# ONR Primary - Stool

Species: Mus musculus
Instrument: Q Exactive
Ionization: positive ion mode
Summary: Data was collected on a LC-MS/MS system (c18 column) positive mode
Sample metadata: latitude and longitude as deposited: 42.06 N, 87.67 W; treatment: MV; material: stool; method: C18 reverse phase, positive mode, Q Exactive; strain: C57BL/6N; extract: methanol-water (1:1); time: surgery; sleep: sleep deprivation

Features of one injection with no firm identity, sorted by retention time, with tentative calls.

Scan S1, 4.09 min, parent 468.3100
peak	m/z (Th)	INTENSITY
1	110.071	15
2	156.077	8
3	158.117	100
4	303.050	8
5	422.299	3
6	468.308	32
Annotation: Ion formula probably C29H42NO4+. A better scan would help confirm this. (p = 0.77).
Peaks: m/z 158.117 C8H16NO2+; m/z 468.308 C29H42NO4+ precursor

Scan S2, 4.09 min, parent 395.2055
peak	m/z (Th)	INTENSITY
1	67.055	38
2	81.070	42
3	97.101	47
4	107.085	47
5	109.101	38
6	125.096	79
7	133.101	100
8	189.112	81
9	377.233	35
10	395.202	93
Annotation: Fragments with one fitting formula: 133.101 C10H13+, 125.096 C8H13O+, 109.101 C8H13+, 107.085 C8H11+, 97.101 C7H13+, 81.070 C6H9+, 67.055 C5H7+. No formula scored well. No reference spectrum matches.

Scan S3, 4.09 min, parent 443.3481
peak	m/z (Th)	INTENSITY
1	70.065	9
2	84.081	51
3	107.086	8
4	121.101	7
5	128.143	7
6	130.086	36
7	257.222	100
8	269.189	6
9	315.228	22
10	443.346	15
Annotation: Ion formula probably C24H47N2O5+. A better scan would help confirm this. (p = 0.79).
Peaks: m/z 70.065 C4H8N+; m/z 84.081 C5H10N+; m/z 107.086 C8H11+; m/z 121.101 C9H13+; m/z 128.143 C8H18N+; m/z 130.086 C6H12NO2+; m/z 257.222 C14H29N2O2+ (C10H18O3 lost); m/z 315.228 C16H31N2O4+ (C8H16O lost); m/z 443.346 C24H47N2O5+ precursor

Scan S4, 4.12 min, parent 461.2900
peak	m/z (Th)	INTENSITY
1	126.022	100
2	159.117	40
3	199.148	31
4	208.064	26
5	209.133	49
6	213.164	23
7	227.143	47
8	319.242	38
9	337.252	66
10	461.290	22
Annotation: The ion is C27H41O6+. Class: Steroids and steroid derivatives. A better scan would help confirm this. (p = 0.92).
Peaks: m/z 159.117 C12H15+; m/z 199.148 C15H19+; m/z 209.133 C16H17+; m/z 213.164 C16H21+; m/z 227.143 C16H19O+; m/z 319.242 C24H31+ (C3H10O6 lost); m/z 337.252 C24H33O+ (C3H8O5 lost); m/z 461.290 C27H41O6+ precursor

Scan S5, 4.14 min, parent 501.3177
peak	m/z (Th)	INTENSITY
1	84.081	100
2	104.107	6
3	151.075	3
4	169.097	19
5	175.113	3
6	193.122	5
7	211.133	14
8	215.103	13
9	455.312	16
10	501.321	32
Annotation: Mass differences fit CH2O2 to 455.312. Fragments with one fitting formula: 169.097 C8H13N2O2+, 104.107 C5H14NO+, 84.081 C5H10N+. Possible markers: 84.081 (lysine or pipecolate immonium). Ranked ion formulas (unconfirmed): C25H45N2O8+ (score 0.33, explains 92%). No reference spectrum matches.

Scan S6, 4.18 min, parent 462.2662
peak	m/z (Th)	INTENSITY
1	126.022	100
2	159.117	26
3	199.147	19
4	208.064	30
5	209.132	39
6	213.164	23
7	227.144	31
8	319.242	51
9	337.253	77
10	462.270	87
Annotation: Ion formula probably C26H40NO4S+. (p = 0.64).
Peaks: m/z 126.022 C2H8NO3S+; m/z 159.117 C12H15+; m/z 199.147 C15H19+; m/z 208.064 C7H14NO4S+; m/z 209.132 C16H17+; m/z 213.164 C16H21+; m/z 227.144 C16H19O+; m/z 319.242 C24H31+ (C2H9NO4S lost); m/z 337.253 C24H33O+ (C2H7NO3S lost); m/z 462.270 C26H40NO4S+ precursor

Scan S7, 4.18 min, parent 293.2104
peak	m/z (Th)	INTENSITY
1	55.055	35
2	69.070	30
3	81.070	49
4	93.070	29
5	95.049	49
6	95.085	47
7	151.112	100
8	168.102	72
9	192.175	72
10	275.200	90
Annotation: Mass differences fit H2O to 275.200. Fragments with one fitting formula: 151.112 C10H15O+, 95.085 C7H11+, 95.049 C6H7O+, 93.070 C7H9+, 81.070 C6H9+, 69.070 C5H9+, 55.055 C4H7+. No formula scored well. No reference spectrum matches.

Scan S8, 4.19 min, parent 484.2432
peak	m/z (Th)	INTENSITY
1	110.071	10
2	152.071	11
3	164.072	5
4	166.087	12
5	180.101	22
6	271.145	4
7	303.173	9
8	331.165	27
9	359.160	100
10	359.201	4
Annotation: Ion C26H34N3O6+, likely [M+H]+ of C26H33N3O6; structure open. Class: Tetrapyrroles and derivatives. (p = 0.90).
Peaks: m/z 110.071 C5H8N3+; m/z 152.071 C8H10NO2+; m/z 166.087 C9H12NO2+; m/z 180.101 C10H14NO2+; m/z 331.165 C18H23N2O4+ (C8H11NO2 lost); m/z 359.160 C19H23N2O5+ (C7H11NO lost); m/z 359.201 C25H27O2+ (CH7N3O4 lost)

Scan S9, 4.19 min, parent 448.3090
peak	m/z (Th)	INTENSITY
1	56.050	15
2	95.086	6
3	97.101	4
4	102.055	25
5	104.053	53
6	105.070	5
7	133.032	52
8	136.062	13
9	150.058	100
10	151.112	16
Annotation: Ranked ion formulas (unconfirmed): C23H46NO5S+ (score 0.62, explains 84%). If right, neutral C23H45NO5S, [M+H]+. Under C23H46NO5S+: assigned ions: 151.112 C10H15O+, 150.058 C5H12NO2S+, 133.032 C5H9O2S+, 105.070 C8H9+, 104.053 C4H10NS+, 102.055 C4H8NO2+, 95.086 C7H11+, 56.050 C3H6N+. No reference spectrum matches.

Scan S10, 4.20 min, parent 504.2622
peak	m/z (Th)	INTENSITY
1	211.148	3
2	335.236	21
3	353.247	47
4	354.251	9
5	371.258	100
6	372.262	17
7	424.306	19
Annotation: Ion C24H42NO8S+, likely [M+NH4]+ of C24H38O8S; structure open.

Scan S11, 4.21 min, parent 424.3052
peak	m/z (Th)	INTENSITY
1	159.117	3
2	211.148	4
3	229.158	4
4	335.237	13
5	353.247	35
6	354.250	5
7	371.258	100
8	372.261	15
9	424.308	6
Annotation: Likely 3-Dehydrocholic acid, CC(CCC(=O)O)C1CCC2C3C(O)CC4CC(=O)CCC4(C)C3CC(O)C12C or a close isomer (C24H38O5, [M+NH4]+). (p = 0.88).
Peaks: m/z 335.237 C24H31O+ (H11NO4 lost); m/z 353.247 C24H33O2+ (H9NO3 lost); m/z 371.258 C24H35O3+ (2 H2O + NH3 lost); m/z 424.308 C24H42NO5+ precursor
Candidates for C24H38O5 [M+NH4]+, with the chance of each: 3-Dehydrocholic acid, CC(CCC(=O)O)C1CCC2C3C(O)CC4CC(=O)CCC4(C)C3CC(O)C12C (39%); something else (61%)

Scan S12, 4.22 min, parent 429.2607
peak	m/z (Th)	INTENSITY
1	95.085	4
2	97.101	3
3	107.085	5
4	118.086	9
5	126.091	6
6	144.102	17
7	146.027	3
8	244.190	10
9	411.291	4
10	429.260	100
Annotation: Ion formula probably C24H38NaO5+. A better scan would help confirm this.

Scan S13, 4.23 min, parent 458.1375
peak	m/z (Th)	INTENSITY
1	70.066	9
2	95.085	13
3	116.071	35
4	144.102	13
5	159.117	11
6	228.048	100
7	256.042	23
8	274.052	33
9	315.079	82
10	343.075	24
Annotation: Ion formula probably C22H24N3O6S+. Class: Carboxylic acids and derivatives. (p = 0.65).
Peaks: m/z 70.066 C4H8N+; m/z 95.085 C7H11+; m/z 116.071 C5H10NO2+; m/z 144.102 C7H14NO2+; m/z 159.117 C12H15+; m/z 228.048 C13H10NOS+; m/z 256.042 C14H10NO2S+; m/z 274.052 C14H12NO3S+ (C8H12N2O3 lost); m/z 315.079 C16H15N2O3S+ (C6H9NO3 lost); m/z 343.075 C17H15N2O4S+ (C5H9NO2 lost)
Candidates for C22H23N3O6S [M+H]+, with the chance of each: O=C(NC(CO)C(=O)N1CCCC1C(=O)O)C1CSC(c2ccc3ccccc3c2O)=N1 (in silico) (16%); something else (84%)

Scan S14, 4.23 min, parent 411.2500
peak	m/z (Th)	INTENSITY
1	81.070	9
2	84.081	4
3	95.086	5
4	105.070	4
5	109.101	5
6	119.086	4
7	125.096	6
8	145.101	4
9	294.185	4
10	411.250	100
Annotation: Fragments with one fitting formula: 145.101 C11H13+, 125.096 C8H13O+, 119.086 C9H11+, 109.101 C8H13+, 105.070 C8H9+, 95.086 C7H11+, 84.081 C5H10N+, 81.070 C6H9+. Possible markers: 84.081 (lysine or pipecolate immonium). No formula scored well. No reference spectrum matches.

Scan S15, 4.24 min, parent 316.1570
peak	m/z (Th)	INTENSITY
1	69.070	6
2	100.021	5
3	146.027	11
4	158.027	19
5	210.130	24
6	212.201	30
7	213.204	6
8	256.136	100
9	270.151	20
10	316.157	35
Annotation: Ion formula probably C15H26NO4S+. A better scan would help confirm this. (p = 0.75).
Peaks: m/z 69.070 C5H9+; m/z 100.021 C4H6NS+; m/z 146.027 C5H8NO2S+ (C10H18O2 lost); m/z 158.027 C6H8NO2S+ (C9H18O2 lost); m/z 210.130 C12H20NS+ (C3H6O4 lost); m/z 212.201 C13H26NO+ (C2O3S lost); m/z 256.136 C13H22NO2S+ (C2H4O2 lost); m/z 316.157 C15H26NO4S+ precursor

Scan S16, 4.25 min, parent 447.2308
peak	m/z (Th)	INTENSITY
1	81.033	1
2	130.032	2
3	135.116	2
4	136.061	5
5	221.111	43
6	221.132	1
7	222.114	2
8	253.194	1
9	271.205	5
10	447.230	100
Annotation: Fragments with one fitting formula: 136.061 C5H6N5+. Ranked ion formulas (unconfirmed): C24H35N2O4S+ (score 0.24, explains 72%). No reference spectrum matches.

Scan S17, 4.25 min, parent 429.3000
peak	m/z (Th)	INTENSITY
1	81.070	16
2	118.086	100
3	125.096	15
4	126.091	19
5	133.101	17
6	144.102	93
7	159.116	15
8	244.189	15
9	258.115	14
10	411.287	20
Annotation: Fragments with one fitting formula: 159.116 C12H15+, 144.102 C7H14NO2+, 133.101 C10H13+, 126.091 C7H12NO+, 125.096 C8H13O+, 118.086 C5H12NO2+, 81.070 C6H9+. No formula scored well. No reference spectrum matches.

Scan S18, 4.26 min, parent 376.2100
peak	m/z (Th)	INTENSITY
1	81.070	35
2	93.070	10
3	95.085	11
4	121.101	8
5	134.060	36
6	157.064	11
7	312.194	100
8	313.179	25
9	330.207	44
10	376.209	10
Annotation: Ion formula probably C21H30NO5+. (p = 0.79).
Peaks: m/z 81.070 C6H9+; m/z 93.070 C7H9+; m/z 95.085 C7H11+; m/z 121.101 C9H13+; m/z 134.060 C8H8NO+; m/z 157.064 C11H9O+; m/z 313.179 C20H25O3+ (CH5NO2 lost); m/z 330.207 C20H28NO3+ (CH2O2 lost); m/z 376.209 C21H30NO5+ precursor

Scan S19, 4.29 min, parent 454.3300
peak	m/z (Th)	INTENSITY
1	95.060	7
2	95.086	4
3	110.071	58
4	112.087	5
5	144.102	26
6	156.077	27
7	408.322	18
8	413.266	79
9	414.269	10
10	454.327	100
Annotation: Fragments with one fitting formula: 156.077 C6H10N3O2+, 144.102 C7H14NO2+, 112.087 C5H10N3+, 110.071 C5H8N3+, 95.060 C5H7N2+. Possible markers: 110.071 (histidine immonium). No formula scored well. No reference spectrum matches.

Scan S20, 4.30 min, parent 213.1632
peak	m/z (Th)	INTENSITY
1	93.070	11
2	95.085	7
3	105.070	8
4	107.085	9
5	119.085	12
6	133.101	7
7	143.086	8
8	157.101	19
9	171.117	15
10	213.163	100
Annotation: Mass differences fit C3H6 to 171.117, C4H8 to 157.101. Fragments with one fitting formula: 171.117 C13H15+, 157.101 C12H13+, 143.086 C11H11+, 133.101 C10H13+, 119.085 C9H11+, 107.085 C8H11+, 105.070 C8H9+, 95.085 C7H11+, 93.070 C7H9+. No formula scored well. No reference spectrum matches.

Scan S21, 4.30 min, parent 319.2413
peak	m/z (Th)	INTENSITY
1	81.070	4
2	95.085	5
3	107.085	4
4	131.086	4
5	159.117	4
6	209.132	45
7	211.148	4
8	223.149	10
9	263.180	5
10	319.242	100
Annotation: Ion formula probably C24H31+. (p = 0.69).
Peaks: m/z 81.070 C6H9+; m/z 95.085 C7H11+; m/z 107.085 C8H11+; m/z 131.086 C10H11+ (C14H20 lost); m/z 159.117 C12H15+ (C12H16 lost); m/z 209.132 C16H17+ (C8H14 lost); m/z 211.148 C16H19+ (C8H12 lost); m/z 223.149 C17H19+ (C7H12 lost); m/z 263.180 C20H23+ (C4H8 lost); m/z 319.242 C24H31+ precursor

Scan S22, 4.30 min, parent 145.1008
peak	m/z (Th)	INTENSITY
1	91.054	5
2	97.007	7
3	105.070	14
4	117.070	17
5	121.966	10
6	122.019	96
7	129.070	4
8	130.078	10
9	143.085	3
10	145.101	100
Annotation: The ion is C11H13+.

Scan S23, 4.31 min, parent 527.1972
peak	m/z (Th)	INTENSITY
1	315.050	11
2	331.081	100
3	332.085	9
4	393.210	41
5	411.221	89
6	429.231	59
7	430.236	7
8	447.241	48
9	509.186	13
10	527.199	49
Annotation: Mass differences fit H2O to 509.186, SO3 to 447.241. No formula scored well. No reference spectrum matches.

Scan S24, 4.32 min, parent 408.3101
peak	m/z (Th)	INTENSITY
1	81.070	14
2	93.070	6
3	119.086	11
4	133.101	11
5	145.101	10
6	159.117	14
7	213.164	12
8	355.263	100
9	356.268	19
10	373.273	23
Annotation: Tentatively 7alpha-hydroxy-3-oxo-5beta-cholan-24-oate, CC(CCC(=O)O)C1CCC2C3C(O)CC4CC(=O)CCC4(C)C3CCC12C or a related isomer (C24H38O4, [M+NH4]+). Class: Steroids and steroid derivatives. (p = 0.66).
Peaks: m/z 81.070 C6H9+; m/z 93.070 C7H9+; m/z 119.086 C9H11+; m/z 133.101 C10H13+; m/z 145.101 C11H13+; m/z 159.117 C12H15+; m/z 213.164 C16H21+ (C8H21NO4 lost); m/z 355.263 C24H35O2+ (2 H2O + NH3 lost); m/z 373.273 C24H37O3+ (H2O + NH3 lost)
Candidates for C24H38O4 [M+NH4]+, with the chance of each: Apocholic acid, CC(CCC(=O)O)C1CCC2=C3CCC4CC(O)CCC4(C)C3CC(O)C21C (30%); 7alpha-hydroxy-3-oxo-5beta-cholan-24-oate, CC(CCC(=O)O)C1CCC2C3C(O)CC4CC(=O)CCC4(C)C3CCC12C (12%); something else (58%)

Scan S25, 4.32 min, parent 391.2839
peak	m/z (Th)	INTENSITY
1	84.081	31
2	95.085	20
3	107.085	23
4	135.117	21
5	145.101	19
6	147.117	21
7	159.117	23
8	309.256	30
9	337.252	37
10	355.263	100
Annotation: Mass differences fit 2 H2O to 355.263, 3 H2O to 337.252. Fragments with one fitting formula: 159.117 C12H15+, 147.117 C11H15+, 145.101 C11H13+, 135.117 C10H15+, 107.085 C8H11+, 95.085 C7H11+, 84.081 C5H10N+. Possible markers: 84.081 (lysine or pipecolate immonium). No formula scored well. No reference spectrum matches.

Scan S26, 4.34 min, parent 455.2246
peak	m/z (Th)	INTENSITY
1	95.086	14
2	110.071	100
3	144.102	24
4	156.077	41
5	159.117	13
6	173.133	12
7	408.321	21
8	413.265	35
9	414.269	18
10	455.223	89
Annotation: Fragments with one fitting formula: 173.133 C13H17+, 159.117 C12H15+, 156.077 C6H10N3O2+, 144.102 C7H14NO2+, 110.071 C5H8N3+, 95.086 C7H11+. Possible markers: 110.071 (histidine immonium). No formula scored well. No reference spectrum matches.

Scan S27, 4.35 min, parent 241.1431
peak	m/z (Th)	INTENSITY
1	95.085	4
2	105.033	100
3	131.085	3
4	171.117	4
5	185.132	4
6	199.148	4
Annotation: Ion C13H21O4+, likely [M+H]+ of C13H20O4; structure open. A better scan would help confirm this. (p = 0.76).
Peaks: m/z 105.033 C7H5O+ (C6H16O3 lost)

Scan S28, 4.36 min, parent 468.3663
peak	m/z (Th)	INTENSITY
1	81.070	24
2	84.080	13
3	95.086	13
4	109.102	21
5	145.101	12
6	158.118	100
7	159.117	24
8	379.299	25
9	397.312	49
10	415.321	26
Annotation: Ion formula probably C27H50NO5+. Class: Steroids and steroid derivatives. (p = 0.70).
Peaks: m/z 81.070 C6H9+; m/z 95.086 C7H11+; m/z 109.102 C8H13+; m/z 145.101 C11H13+; m/z 158.118 C8H16NO2+; m/z 159.117 C12H15+; m/z 379.299 C27H39O+ (H11NO4 lost); m/z 415.321 C27H43O3+ (2 H2O + NH3 lost)

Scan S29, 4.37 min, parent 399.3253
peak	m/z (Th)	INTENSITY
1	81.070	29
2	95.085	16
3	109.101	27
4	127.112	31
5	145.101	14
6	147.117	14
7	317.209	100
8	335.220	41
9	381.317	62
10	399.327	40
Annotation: The ion is C27H43O2+.

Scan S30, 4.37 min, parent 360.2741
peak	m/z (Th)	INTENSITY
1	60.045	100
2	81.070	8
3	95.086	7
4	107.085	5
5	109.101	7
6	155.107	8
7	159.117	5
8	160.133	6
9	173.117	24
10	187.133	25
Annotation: Ion C19H38NO5+, likely [M+H]+ of C19H37NO5; structure open. (p = 0.83).
Peaks: m/z 60.045 C2H6NO+; m/z 81.070 C6H9+; m/z 95.086 C7H11+; m/z 107.085 C8H11+; m/z 109.101 C8H13+; m/z 155.107 C9H15O2+; m/z 159.117 C12H15+; m/z 160.133 C8H18NO2+; m/z 173.117 C9H17O3+ (C10H21NO2 lost); m/z 187.133 C10H19O3+ (C9H19NO2 lost)

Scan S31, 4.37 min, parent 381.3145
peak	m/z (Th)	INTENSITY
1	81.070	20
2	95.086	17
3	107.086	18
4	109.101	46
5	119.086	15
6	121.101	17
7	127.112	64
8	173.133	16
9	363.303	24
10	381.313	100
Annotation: Fragments with one fitting formula: 173.133 C13H17+, 127.112 C8H15O+, 121.101 C9H13+, 109.101 C8H13+, 107.086 C8H11+, 95.086 C7H11+, 81.070 C6H9+. No formula scored well. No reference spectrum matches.

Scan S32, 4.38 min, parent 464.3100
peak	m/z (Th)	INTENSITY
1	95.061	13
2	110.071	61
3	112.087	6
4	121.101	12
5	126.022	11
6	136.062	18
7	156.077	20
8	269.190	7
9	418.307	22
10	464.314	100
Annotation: Ion formula probably C25H42N3O5+. Class: Carboxylic acids and derivatives. A better scan would help confirm this. (p = 0.89).
Peaks: m/z 95.061 C5H7N2+; m/z 110.071 C5H8N3+; m/z 112.087 C5H10N3+; m/z 121.101 C9H13+; m/z 136.062 C7H8N2O+•; m/z 156.077 C6H10N3O2+; m/z 269.190 C19H25O+ (C6H17N3O4 lost); m/z 418.307 C24H40N3O3+ (CH2O2 lost); m/z 464.314 C25H42N3O5+ precursor

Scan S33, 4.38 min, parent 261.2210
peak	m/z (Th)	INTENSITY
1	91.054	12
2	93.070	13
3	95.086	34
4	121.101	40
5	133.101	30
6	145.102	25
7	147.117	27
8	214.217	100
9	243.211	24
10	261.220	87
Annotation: The ion is C18H29O+. (p = 1.00).
Peaks: m/z 91.054 C7H7+ (C11H22O lost); m/z 93.070 C7H9+ (C11H20O lost); m/z 95.086 C7H11+ (C11H18O lost); m/z 121.101 C9H13+ (C9H16O lost); m/z 133.101 C10H13+ (C8H16O lost); m/z 145.102 C11H13+ (C7H16O lost); m/z 147.117 C11H15+ (C7H14O lost); m/z 243.211 C18H27+ (H2O lost); m/z 261.220 C18H29O+ precursor

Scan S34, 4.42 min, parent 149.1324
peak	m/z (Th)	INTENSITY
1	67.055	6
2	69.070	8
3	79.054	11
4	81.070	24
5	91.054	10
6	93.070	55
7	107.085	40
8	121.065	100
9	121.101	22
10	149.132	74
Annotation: The ion is C11H17+. (p = 1.00).
Peaks: m/z 67.055 C5H7+ (C6H10 lost); m/z 69.070 C5H9+ (C6H8 lost); m/z 79.054 C6H7+ (C5H10 lost); m/z 81.070 C6H9+ (C5H8 lost); m/z 91.054 C7H7+ (C4H10 lost); m/z 93.070 C7H9+ (C4H8 lost); m/z 107.085 C8H11+ (C3H6 lost); m/z 121.101 C9H13+ (C2H4 lost); m/z 149.132 C11H17+ precursor
